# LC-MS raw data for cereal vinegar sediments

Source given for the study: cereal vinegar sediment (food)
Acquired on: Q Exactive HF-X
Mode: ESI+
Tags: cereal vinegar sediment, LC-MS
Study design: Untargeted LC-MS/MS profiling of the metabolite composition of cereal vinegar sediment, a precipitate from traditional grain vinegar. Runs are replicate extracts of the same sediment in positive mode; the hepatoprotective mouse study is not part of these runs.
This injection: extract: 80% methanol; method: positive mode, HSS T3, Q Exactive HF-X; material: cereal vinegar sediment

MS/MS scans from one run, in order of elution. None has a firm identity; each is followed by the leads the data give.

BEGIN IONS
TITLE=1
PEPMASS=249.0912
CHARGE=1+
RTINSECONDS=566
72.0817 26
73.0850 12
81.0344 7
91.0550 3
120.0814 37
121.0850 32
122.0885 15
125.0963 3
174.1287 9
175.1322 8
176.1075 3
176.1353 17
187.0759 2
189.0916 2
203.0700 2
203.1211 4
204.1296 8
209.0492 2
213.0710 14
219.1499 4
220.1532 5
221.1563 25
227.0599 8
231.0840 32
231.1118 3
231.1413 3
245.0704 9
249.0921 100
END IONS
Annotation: Precursor loses 2 H2O to 213.0710. Fragments with one fitting formula: 174.1287 C12H16N+, 125.0963 C8H13O+, 120.0814 C8H10N+, 91.0550 C7H7+, 81.0344 C5H5O+, 72.0817 C4H10N+. Often a marker: 120.0814 (phenylalanine immonium); isomers are possible. No confident formula. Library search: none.

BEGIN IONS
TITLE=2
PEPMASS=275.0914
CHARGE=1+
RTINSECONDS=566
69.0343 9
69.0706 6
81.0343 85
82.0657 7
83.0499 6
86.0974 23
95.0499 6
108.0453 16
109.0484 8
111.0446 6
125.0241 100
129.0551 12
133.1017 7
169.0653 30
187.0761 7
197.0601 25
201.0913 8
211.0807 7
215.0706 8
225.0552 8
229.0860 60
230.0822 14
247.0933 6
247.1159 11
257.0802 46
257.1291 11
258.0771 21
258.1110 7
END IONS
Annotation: Precursor loses CH2O2 to 229.0860. Fragments with one fitting formula: 133.1017 C10H13+, 129.0551 C6H9O3+, 125.0241 C6H5O3+, 111.0446 C6H7O2+, 108.0453 C6H6NO+, 95.0499 C6H7O+, 86.0974 C5H12N+, 83.0499 C5H7O+, 82.0657 C5H8N+, 81.0343 C5H5O+, 69.0706 C5H9+, 69.0343 C4H5O+. Often a marker: 86.0974 (leucine or isoleucine immonium); isomers are possible. No confident formula. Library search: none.

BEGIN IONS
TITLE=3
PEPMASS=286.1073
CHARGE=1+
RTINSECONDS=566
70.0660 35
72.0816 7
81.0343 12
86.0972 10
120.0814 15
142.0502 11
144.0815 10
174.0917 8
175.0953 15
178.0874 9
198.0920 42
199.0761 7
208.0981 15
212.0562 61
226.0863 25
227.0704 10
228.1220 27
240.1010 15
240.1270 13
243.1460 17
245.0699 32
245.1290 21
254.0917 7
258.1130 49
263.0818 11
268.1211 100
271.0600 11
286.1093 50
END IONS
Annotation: Best ion formula, uncertain: C16H16NO4+. A better scan would help confirm this.
